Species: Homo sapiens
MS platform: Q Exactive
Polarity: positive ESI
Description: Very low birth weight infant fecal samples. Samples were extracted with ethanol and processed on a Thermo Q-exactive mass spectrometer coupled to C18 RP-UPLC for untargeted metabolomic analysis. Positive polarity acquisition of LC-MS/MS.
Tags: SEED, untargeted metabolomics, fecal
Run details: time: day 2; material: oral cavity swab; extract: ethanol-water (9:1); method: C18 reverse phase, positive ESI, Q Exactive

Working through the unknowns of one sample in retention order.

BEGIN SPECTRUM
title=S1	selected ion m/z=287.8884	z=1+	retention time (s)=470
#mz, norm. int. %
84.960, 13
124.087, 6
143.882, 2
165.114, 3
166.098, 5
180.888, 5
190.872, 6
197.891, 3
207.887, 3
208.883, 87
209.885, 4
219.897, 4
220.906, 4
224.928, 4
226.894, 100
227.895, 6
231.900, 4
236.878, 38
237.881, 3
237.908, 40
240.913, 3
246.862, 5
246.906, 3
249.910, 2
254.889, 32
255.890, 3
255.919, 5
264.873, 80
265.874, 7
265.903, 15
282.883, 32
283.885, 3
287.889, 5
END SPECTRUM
Reads as inorganic or metal-containing ion. Confidence 0.80.

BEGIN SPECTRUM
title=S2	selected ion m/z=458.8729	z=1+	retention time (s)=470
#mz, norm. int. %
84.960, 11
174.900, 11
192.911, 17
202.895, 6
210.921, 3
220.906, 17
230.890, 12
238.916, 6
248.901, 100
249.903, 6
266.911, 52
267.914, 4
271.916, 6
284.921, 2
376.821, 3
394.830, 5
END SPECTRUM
Reads as inorganic or metal-containing ion. Confidence 0.80.

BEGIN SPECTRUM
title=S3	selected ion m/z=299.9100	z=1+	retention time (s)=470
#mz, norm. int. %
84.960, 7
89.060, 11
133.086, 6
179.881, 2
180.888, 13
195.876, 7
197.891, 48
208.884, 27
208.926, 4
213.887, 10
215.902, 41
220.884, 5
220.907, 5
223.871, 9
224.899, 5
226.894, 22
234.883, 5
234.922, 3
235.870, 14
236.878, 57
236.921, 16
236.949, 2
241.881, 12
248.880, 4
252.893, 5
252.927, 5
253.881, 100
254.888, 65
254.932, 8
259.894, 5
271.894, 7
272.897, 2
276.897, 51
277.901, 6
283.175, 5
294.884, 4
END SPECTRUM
Reads as inorganic or metal-containing ion. Confidence 0.80.

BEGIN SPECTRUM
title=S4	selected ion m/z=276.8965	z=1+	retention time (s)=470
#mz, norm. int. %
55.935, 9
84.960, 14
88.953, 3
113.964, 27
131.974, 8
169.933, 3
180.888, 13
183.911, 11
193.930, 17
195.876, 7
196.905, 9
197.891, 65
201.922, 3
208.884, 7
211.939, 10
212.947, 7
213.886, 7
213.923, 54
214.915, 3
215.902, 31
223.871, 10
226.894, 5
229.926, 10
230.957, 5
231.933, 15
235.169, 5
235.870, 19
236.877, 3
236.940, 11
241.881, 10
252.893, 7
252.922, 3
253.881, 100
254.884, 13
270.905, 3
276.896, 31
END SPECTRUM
Reads as inorganic or metal-containing ion. Confidence 0.80.

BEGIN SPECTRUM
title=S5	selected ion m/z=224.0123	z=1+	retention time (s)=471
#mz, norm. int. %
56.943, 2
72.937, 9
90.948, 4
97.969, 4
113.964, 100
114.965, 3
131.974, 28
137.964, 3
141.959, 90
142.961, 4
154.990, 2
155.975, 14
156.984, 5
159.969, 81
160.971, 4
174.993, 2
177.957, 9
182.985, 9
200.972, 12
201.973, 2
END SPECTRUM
Reads as inorganic or metal-containing ion. Confidence 0.80.

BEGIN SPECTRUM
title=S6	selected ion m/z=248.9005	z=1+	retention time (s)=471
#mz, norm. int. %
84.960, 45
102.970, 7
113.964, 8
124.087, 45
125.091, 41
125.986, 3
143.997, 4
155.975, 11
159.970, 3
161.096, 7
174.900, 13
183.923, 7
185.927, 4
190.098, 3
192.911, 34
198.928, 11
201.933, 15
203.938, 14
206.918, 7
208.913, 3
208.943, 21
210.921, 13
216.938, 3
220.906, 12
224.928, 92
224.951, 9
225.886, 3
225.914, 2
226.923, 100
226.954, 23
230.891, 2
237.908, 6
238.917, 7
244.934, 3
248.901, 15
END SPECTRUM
Reads as inorganic or metal-containing ion. Confidence 0.80.

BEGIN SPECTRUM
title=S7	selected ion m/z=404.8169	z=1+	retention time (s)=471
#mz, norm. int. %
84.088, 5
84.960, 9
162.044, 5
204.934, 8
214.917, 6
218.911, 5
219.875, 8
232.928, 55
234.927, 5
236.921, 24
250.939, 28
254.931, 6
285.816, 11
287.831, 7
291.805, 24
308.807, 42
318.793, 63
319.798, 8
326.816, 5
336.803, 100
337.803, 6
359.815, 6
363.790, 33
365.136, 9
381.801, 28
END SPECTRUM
Reads as inorganic or metal-containing ion. Confidence 0.80.

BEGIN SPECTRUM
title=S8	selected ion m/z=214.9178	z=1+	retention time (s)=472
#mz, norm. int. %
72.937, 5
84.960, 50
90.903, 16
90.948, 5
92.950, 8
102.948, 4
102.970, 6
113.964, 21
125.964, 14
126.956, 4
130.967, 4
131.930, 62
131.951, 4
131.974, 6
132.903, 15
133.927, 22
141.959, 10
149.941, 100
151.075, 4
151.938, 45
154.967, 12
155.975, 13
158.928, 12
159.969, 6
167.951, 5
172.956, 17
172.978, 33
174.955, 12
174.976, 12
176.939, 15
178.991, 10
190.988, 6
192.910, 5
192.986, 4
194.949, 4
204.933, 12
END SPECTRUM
Reads as inorganic or metal-containing ion. Confidence 0.80.

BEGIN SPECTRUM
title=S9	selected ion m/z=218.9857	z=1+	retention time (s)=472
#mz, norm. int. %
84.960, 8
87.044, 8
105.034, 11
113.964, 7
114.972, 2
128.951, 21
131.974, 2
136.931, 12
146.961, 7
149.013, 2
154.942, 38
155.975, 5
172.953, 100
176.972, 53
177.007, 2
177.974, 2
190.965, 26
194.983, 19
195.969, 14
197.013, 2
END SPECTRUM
Reads as inorganic or metal-containing ion. Confidence 0.80.

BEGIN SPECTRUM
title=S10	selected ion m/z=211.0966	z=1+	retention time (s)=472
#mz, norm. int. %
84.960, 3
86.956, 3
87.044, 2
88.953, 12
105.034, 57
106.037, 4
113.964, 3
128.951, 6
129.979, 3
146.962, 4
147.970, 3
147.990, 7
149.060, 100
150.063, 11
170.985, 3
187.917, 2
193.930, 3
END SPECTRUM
Likely formula C11H14O4 ([M+H]+, ion C11H15O4+). A better scan would help confirm this. Confidence 0.91.
Peak assignments: 149.060 C9H9O2+ | 105.034 C7H5O+
Possible structures for C11H14O4 [M+H]+ (probability): 2-(2-Hydroxyethoxy)ethyl benzoate, O=C(OCCOCCO)c1ccccc1: 34% | 2-(methoxymethoxy)ethyl benzoate, COCOCCOC(=O)c1ccccc1: 5% | none of these: 61%

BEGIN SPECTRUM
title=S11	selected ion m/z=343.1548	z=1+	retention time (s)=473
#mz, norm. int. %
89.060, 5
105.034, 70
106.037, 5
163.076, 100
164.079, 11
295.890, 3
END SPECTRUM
[M+H]+ of C20H22O5; best candidate, uncertain: Di(propylene glycol) dibenzoate, CC(COCC(C)OC(=O)c1ccccc1)OC(=O)c1ccccc1. Confidence 0.61.
Peak assignments: 163.076 C10H11O2+ | 105.034 C7H5O+
Possible structures for C20H22O5 [M+H]+ (probability): Di(propylene glycol) dibenzoate, CC(COCC(C)OC(=O)c1ccccc1)OC(=O)c1ccccc1: 61% | 2-(2-benzoyloxypropoxy)propyl benzoate, CC(COC(=O)c1ccccc1)OCC(C)OC(=O)c1ccccc1: 11% | 3-(3-benzoyloxypropoxy)propyl benzoate, O=C(OCCCOCCCOC(=O)c1ccccc1)c1ccccc1: 10% | 2-(1-benzoyloxypropan-2-yloxy)propyl benzoate, CC(COC(=O)c1ccccc1)OC(C)COC(=O)c1ccccc1: 9% | none of these: 9%

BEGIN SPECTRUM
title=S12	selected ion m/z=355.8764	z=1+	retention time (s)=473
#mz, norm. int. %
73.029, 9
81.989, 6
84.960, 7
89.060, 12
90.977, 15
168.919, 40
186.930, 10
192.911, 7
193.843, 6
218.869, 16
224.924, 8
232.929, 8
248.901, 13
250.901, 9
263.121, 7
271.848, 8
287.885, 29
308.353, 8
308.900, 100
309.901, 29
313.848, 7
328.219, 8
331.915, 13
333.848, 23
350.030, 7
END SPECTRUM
Reads as inorganic or metal-containing ion. Confidence 0.80.

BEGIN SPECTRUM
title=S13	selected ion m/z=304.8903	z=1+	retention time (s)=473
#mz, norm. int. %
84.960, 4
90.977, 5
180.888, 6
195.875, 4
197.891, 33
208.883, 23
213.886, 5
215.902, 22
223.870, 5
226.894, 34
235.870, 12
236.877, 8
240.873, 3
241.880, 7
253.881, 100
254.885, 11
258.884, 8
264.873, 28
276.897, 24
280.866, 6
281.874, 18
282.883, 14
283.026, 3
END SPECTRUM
Reads as inorganic or metal-containing ion. Confidence 0.80.

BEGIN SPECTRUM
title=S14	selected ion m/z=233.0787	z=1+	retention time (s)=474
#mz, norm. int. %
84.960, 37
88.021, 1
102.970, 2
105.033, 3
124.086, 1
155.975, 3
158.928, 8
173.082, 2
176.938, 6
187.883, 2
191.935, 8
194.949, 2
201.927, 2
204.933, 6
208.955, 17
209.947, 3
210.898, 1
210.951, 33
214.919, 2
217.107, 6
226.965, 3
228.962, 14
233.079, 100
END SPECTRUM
Reads as inorganic or metal-containing ion. Confidence 0.80.

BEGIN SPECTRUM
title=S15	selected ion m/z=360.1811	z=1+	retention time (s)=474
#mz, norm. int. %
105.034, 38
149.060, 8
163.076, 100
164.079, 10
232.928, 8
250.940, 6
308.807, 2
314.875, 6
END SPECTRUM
Composition C20H26NO5+; not identified further. A better scan would help confirm this. Confidence 0.97.
Peak assignments: 163.076 C10H11O2+ | 149.060 C9H9O2+ | 105.034 C7H5O+
